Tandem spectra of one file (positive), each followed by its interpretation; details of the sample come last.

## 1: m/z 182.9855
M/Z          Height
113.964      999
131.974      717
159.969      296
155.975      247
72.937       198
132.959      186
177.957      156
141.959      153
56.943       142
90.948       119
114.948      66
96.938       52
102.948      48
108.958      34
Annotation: Reads as inorganic or metal-containing ion. (p = 0.80). Elutes at 0.5 min. CE 40.

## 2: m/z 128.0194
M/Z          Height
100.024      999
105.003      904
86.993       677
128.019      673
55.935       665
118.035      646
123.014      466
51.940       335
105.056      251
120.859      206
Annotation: Probably not a sample metabolite as such: magnesium adduct ion, MgC3H6NO3+. (p = 0.59). Elutes at 0.5 min. CE 40.

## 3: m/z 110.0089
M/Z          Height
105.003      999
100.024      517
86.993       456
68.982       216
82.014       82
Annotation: Probably not a sample metabolite as such: magnesium adduct ion, MgC3H4NO2+. (p = 0.96). Elutes at 0.5 min. CE 40.

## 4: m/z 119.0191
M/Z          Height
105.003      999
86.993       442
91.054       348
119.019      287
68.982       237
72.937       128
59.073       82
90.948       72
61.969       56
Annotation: Probably not a sample metabolite as such: magnesium adduct ion, MgC2H7O4+. (p = 0.75). Elutes at 0.5 min. CE 40.

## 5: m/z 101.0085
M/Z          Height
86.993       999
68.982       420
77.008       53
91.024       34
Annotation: Probably not a sample metabolite as such: magnesium adduct ion, MgC2H5O3+. (p = 0.97). Elutes at 0.5 min. CE 40.

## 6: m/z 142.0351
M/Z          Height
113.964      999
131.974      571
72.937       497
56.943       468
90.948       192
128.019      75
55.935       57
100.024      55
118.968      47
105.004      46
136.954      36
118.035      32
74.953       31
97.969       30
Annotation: Reads as inorganic or metal-containing ion. A better scan would help confirm this. (p = 0.78). Elutes at 0.5 min. CE 40.

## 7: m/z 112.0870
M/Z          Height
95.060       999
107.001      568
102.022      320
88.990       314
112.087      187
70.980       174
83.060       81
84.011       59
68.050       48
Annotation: [M+H]+ of C5H9N3; best candidate, uncertain: Histamine, NCCc1c[nH]cn1. Some main peaks are unassigned, so the spectrum may be mixed. The spectrum may be mixed. Elutes at 0.5 min. CE 40.

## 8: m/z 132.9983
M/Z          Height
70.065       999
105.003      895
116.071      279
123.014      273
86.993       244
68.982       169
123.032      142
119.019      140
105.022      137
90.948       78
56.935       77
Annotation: Probably not a sample metabolite as such: magnesium adduct ion, MgC2H5O5+. (p = 0.75). Elutes at 0.6 min. CE 40.

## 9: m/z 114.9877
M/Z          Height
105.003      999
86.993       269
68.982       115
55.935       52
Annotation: Probably not a sample metabolite as such: magnesium adduct ion, MgC2H3O4+. (p = 0.84). Elutes at 0.6 min. CE 40.

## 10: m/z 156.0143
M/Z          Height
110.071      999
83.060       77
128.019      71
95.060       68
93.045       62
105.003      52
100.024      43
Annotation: Probably not a sample metabolite as such: magnesium adduct ion, MgC4H6NO4+. (p = 0.60). Elutes at 0.6 min. CE 40.

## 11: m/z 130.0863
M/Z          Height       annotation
84.081       999          C5H10N+ (CH2O2 lost)
130.086      208          precursor
Annotation: [M+H]+ of C6H11NO2; best candidate, uncertain: Pipecolic acid, O=C(O)C1CCCCN1. Likely class: Carboxylic acids and derivatives. (p = 0.52). Elutes at 0.6 min. CE 40.
Chance of each structure for C6H11NO2 [M+H]+: Pipecolic acid, O=C(O)C1CCCCN1 (0.52); none of these (0.48)

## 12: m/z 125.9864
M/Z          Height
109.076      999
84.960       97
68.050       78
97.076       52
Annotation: Reads as inorganic or metal-containing ion. A better scan would help confirm this. (p = 0.78) The spectrum may be mixed. Elutes at 0.6 min. CE 40.

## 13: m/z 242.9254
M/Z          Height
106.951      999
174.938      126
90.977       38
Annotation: Reads as inorganic or metal-containing ion. (p = 0.80). Elutes at 0.6 min. CE 40.

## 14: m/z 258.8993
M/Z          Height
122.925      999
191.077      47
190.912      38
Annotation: Reads as inorganic or metal-containing ion. (p = 0.80). Elutes at 0.6 min. CE 40.

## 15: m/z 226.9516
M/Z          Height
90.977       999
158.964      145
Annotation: Probably not a sample metabolite as such: salt cluster ion, C3HO4F3Na3+. (p = 0.97). Elutes at 0.6 min. CE 40.

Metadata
Source: Mus musculus
Mass spectrometer: Thermo Q Exactive HF hybrid Orbitrap
Study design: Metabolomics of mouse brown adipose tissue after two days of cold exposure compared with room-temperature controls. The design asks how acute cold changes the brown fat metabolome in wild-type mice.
Treatment: cold exposure 4 C
Time: 2 days
Material: brown adipose tissue
Method: positive mode, BEH C18
Genotype: wild type
Data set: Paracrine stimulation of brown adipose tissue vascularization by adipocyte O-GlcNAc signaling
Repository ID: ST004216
